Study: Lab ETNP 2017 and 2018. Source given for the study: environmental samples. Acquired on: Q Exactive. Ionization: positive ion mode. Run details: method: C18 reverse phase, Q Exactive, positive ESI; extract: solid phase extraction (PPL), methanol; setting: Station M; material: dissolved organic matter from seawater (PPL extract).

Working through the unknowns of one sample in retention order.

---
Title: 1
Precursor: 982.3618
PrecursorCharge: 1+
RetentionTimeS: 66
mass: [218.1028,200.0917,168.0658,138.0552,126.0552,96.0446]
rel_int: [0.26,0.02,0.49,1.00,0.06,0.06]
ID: Best ion formula, uncertain: C38H64NO28+. Class: Organooxygen compounds. (p = 0.74).
Fragment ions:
- 96.0446 = C5H6NO+
- 126.0552 = C6H8NO2+
- 138.0552 = C7H8NO2+
- 168.0658 = C8H10NO3+
- 218.1028 = C9H16NO5+

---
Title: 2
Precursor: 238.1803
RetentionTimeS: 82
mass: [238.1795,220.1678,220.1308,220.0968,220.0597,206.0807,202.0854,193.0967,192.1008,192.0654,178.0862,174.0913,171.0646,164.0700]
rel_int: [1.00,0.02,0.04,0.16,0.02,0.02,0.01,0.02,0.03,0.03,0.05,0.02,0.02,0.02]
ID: Best ion formula, uncertain: C14H24NO2+.

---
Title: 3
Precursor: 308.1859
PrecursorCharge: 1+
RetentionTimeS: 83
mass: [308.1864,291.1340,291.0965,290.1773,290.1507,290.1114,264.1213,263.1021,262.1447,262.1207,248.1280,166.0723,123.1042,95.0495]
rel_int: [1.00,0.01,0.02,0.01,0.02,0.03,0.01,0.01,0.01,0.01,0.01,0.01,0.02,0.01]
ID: Likely formula C17H25NO4 ([M+H]+, ion C17H26NO4+). (p = 0.78).
Fragment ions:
- 95.0495 = C6H7O+
- 248.1280 = C14H18NO3+
- 262.1207 = C15H18O4+•
- 262.1447 = C15H20NO3+
- 290.1507 = C17H22O4+•
- 308.1864 = precursor

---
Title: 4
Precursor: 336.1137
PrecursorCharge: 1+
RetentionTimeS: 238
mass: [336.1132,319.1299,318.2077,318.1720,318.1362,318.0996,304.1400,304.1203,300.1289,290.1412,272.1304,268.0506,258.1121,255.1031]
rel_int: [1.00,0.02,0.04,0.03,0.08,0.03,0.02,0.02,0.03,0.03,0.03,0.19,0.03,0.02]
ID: Mass differences fit C5H8 to 268.0506.

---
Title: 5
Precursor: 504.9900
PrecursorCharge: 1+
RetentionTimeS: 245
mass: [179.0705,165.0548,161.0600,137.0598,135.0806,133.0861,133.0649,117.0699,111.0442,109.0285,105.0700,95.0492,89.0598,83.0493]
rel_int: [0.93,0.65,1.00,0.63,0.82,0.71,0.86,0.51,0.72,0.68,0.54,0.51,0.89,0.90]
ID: Ranked ion formulas (unconfirmed): C23H15BrNaO7+ (score 0.19, explains 100%). Fragments with one fitting formula: 135.0806 C9H11O+, 133.0861 C6H13O3+, 117.0699 C9H9+, 111.0442 C6H7O2+, 109.0285 C6H5O2+, 105.0700 C8H9+, 95.0492 C6H7O+, 89.0598 C4H9O2+, 83.0493 C5H7O+. Often a marker: 133.0861 (polyethylene glycol unit), 89.0598 (polyethylene glycol unit); isomers are possible.

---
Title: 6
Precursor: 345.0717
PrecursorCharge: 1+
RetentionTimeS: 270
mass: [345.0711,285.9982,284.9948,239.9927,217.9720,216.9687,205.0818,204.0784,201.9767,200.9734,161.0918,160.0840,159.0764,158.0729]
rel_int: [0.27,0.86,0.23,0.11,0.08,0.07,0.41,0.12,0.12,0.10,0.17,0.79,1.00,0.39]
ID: Mass differences fit C3H9N to 285.9982. Fragments with one fitting formula: 161.0918 C6H13N2O3+, 159.0764 C6H11N2O3+.

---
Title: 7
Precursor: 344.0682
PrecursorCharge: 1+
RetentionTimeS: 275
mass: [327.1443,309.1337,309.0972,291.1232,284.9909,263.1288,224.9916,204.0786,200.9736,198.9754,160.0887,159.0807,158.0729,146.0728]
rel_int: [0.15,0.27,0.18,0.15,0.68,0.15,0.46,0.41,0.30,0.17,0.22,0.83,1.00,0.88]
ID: Reads as calcium adduct ion (CaC9H22NO8S+). (p = 0.66)

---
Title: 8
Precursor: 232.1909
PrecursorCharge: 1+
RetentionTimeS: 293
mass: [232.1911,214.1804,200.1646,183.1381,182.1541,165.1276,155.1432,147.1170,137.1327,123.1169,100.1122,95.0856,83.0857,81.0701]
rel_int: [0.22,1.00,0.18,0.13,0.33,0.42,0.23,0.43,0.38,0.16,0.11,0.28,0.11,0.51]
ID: Best ion formula, uncertain: C12H26NO3+. This spectrum alone may not be enough to confirm it. (p = 0.80).
Fragment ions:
- 81.0701 = C6H9+
- 83.0857 = C6H11+
- 95.0856 = C7H11+
- 123.1169 = C9H15+
- 137.1327 = C10H17+
- 147.1170 = C11H15+
- 155.1432 = C10H19O+
- 165.1276 = C11H17O+
- 182.1541 = C11H20NO+
- 183.1381 = C11H19O2+
- 200.1646 = C11H22NO2+
- 214.1804 = C12H24NO2+
- 232.1911 = precursor

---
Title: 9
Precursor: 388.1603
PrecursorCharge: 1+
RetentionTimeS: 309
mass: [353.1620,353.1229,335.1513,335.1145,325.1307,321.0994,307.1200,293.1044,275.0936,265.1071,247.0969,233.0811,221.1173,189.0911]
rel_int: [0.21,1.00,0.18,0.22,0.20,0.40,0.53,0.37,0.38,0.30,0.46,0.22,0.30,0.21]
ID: Best ion formula, uncertain: C17H26NO9+. This ion alone may not settle the call.

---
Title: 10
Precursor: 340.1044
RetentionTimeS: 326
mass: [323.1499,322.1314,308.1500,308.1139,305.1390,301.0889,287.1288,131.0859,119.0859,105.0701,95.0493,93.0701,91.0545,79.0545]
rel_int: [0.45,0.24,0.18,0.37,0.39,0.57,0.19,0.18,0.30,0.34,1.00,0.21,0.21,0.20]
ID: Fragments with one fitting formula: 131.0859 C10H11+, 119.0859 C9H11+, 105.0701 C8H9+, 95.0493 C6H7O+, 93.0701 C7H9+, 91.0545 C7H7+, 79.0545 C6H7+. Often a marker: 91.0545 (benzyl or tropylium); isomers are possible.

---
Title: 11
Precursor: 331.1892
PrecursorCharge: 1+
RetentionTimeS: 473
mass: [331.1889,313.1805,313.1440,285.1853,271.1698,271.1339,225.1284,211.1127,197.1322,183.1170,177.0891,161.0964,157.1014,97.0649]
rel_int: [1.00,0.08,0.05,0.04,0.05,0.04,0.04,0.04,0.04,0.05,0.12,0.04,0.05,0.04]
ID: Composition C20H27O4+; not identified further. (p = 1.00).
Fragment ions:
- 97.0649 = C6H9O+
- 157.1014 = C12H13+
- 161.0964 = C11H13O+
- 183.1170 = C14H15+
- 197.1322 = C15H17+
- 211.1127 = C15H15O+
- 225.1284 = C16H17O+
- 271.1339 = C17H19O3+
- 271.1698 = C18H23O2+
- 285.1853 = C19H25O2+
- 313.1805 = C20H25O3+
- 331.1889 = precursor

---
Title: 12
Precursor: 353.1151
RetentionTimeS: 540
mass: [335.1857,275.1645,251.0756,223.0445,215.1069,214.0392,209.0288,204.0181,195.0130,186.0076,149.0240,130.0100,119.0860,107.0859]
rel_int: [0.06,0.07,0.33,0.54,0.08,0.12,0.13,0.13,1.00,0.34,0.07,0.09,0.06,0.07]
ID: Fragments with one fitting formula: 119.0860 C9H11+, 107.0859 C8H11+.

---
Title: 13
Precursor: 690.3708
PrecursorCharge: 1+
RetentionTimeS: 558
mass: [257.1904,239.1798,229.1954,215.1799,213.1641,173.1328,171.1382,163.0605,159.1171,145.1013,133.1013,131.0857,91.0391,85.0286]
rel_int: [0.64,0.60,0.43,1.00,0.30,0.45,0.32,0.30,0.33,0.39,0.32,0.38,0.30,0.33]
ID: Best ion formula, uncertain: C33H56NO14+.
Fragment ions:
- 85.0286 = C4H5O2+
- 91.0391 = C3H7O3+
- 131.0857 = C10H11+
- 133.1013 = C10H13+
- 159.1171 = C12H15+
- 163.0605 = C6H11O5+
- 171.1382 = C10H19O2+
- 173.1328 = C13H17+
- 213.1641 = C16H21+
- 215.1799 = C16H23+
- 229.1954 = C17H25+
- 239.1798 = C18H23+
- 257.1904 = C18H25O+

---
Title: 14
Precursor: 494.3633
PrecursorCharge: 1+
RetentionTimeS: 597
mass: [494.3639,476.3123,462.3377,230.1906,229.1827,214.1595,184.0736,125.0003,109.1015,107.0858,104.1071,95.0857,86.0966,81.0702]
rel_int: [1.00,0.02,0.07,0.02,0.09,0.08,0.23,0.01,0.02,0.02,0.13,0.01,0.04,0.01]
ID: Mass differences fit CH4O to 462.3377. Fragments with one fitting formula: 109.1015 C8H13+, 107.0858 C8H11+, 104.1071 C5H14NO+, 95.0857 C7H11+, 86.0966 C5H12N+, 81.0702 C6H9+. Often a marker: 104.1071 (choline); isomers are possible.

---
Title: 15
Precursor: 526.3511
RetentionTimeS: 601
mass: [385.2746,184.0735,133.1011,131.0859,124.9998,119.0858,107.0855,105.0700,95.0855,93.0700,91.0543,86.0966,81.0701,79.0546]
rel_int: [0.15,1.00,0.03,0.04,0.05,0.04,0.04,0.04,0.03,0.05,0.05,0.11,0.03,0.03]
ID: Fragments with one fitting formula: 93.0700 C7H9+, 91.0543 C7H7+, 86.0966 C5H12N+.

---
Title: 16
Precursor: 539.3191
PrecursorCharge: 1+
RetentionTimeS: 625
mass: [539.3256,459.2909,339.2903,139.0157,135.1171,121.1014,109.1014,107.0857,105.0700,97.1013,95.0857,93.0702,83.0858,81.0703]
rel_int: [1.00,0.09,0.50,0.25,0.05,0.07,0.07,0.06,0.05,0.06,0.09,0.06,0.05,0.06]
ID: Ranked ion formulas (unconfirmed): C27H48NaO9+ (score 0.30, explains 94%). Fragments with one fitting formula: 135.1171 C10H15+, 121.1014 C9H13+, 109.1014 C8H13+, 107.0857 C8H11+, 105.0700 C8H9+, 97.1013 C7H13+, 95.0857 C7H11+, 93.0702 C7H9+, 83.0858 C6H11+, 81.0703 C6H9+.

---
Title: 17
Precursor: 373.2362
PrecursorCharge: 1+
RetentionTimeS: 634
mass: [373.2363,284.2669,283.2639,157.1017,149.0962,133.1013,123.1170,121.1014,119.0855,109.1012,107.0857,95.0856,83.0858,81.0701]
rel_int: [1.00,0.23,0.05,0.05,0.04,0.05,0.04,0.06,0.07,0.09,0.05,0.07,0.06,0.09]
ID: Composition C23H33O4+; not identified further. (p = 0.99).
Fragment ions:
- 81.0701 = C6H9+
- 83.0858 = C6H11+
- 95.0856 = C7H11+
- 107.0857 = C8H11+
- 109.1012 = C8H13+
- 119.0855 = C9H11+
- 121.1014 = C9H13+
- 123.1170 = C9H15+
- 133.1013 = C10H13+
- 149.0962 = C10H13O+
- 157.1017 = C12H13+
- 373.2363 = precursor

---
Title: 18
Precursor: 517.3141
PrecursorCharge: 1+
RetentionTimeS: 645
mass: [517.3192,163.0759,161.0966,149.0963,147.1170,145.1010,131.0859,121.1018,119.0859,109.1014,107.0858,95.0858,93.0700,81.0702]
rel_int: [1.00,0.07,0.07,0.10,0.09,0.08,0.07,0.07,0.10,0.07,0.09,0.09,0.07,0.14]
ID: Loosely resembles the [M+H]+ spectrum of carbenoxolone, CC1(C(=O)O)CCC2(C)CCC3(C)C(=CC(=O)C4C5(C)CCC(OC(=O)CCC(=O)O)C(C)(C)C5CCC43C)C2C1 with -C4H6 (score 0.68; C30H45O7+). Ranked ion formulas (unconfirmed): C34H45O2S+ (score 0.18, explains 100%); C23H50O10P+ (score 0.16, explains 100%); C28H46NaO7+ (score 0.14, explains 100%). Fragments with one fitting formula: 149.0963 C10H13O+, 147.1170 C11H15+, 131.0859 C10H11+, 121.1018 C9H13+, 119.0859 C9H11+, 109.1014 C8H13+, 107.0858 C8H11+, 95.0858 C7H11+, 93.0700 C7H9+, 81.0702 C6H9+.

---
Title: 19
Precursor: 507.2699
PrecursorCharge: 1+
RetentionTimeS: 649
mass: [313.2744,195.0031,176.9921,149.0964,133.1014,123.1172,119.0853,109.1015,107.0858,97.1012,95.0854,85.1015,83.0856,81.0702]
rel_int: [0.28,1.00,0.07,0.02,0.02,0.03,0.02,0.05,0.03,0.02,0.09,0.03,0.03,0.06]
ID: Probably LPG 16:0, C22H45O9P, as [M+Na]+. (p = 0.86).
Fragment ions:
- 81.0702 = C6H9+
- 95.0854 = C7H11+
- 109.1015 = C8H13+
- 176.9921 = C3H7NaO5P+
- 195.0031 = C3H9NaO6P+
- 313.2744 = C19H37O3+

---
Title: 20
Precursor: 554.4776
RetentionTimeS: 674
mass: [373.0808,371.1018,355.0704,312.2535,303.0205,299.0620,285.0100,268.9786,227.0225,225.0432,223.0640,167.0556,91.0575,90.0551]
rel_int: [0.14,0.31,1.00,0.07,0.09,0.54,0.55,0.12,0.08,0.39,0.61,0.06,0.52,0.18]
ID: Likely siloxane background ion. (p = 0.95)

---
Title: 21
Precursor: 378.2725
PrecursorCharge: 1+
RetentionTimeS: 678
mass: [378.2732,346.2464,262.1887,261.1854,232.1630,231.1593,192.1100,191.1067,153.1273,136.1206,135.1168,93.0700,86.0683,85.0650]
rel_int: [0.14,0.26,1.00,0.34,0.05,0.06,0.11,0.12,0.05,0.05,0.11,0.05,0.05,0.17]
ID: Mass differences fit CH4O to 346.2464. Fragments with one fitting formula: 153.1273 C10H17O+, 135.1168 C10H15+, 93.0700 C7H9+, 85.0650 C5H9O+.
